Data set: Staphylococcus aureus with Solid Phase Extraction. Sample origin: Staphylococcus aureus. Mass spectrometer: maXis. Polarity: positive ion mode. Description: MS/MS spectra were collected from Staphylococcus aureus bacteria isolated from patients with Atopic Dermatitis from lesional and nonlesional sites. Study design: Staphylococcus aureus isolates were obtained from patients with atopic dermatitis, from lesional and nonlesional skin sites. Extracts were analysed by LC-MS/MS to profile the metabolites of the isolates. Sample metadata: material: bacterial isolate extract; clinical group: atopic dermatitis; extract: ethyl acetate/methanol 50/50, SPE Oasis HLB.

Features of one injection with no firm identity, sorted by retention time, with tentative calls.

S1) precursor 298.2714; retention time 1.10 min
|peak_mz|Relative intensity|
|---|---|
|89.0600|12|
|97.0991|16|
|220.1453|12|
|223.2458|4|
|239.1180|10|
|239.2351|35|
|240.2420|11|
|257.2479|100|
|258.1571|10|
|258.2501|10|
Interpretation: By mass alone: 97.0991 C7H13+, 89.0600 C4H9O2+. Candidate ion formulas, none certain: C18H36NO2+ (64% of fragment height). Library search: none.

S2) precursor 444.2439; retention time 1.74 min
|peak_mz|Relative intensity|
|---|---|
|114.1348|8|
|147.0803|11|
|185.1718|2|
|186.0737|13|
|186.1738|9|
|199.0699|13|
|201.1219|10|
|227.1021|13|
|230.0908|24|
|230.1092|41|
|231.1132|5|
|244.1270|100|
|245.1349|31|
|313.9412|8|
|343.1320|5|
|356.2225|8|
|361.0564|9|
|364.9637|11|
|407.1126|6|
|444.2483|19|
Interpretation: Ion C19H34N5O7+, likely [M+H]+ of C19H33N5O7; structure open. (p = 0.89).
Ranked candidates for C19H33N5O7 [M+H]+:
  CCC(C)C(NC(=O)C(N)CO)C(=O)N1CCCC1C(=O)NC(CCC(N)=O)C(=O)O (in silico) 9%
  CC(C)CC(NC(=O)C(N)CO)C(=O)N1CCCC1C(=O)NC(CCC(N)=O)C(=O)O (in silico) 6%
  none of these 85%
Peaks:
  m/z 444.2483 C19H34N5O7+ precursor
  m/z 245.1349 C12H21O5+
  m/z 230.0908 C12H12N3O2+
  m/z 227.1021 C10H15N2O4+
  m/z 201.1219 C9H17N2O3+
  m/z 199.0699 C8H11N2O4+
  m/z 147.0803 C10H11O+

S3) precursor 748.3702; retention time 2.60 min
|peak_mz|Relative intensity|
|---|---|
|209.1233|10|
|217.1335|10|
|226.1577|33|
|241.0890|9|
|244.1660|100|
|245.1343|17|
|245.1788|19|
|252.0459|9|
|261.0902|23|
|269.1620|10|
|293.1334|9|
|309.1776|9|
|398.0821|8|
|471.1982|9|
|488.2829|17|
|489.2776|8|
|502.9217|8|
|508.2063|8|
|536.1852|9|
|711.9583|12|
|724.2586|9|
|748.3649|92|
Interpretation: Tentative composition C35H54N7O9S+. (p = 0.58).
Ranked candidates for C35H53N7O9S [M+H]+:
  CSCCC(NC(=O)C(N)CCC(=O)O)C(=O)N1CCCC1C(=O)NC(Cc1ccccc1)C(=O)N1CCCC1C(=O)NC(CCCCN)C(=O)O 20%
  none of these 80%
Peaks:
  m/z 748.3649 C35H54N7O9S+ precursor
  m/z 536.1852 C22H30N7O7S+
  m/z 245.1788 C11H25N4S+
  m/z 226.1577 C16H20N+
  m/z 217.1335 C13H17N2O+
  m/z 209.1233 C6H17N4O4+
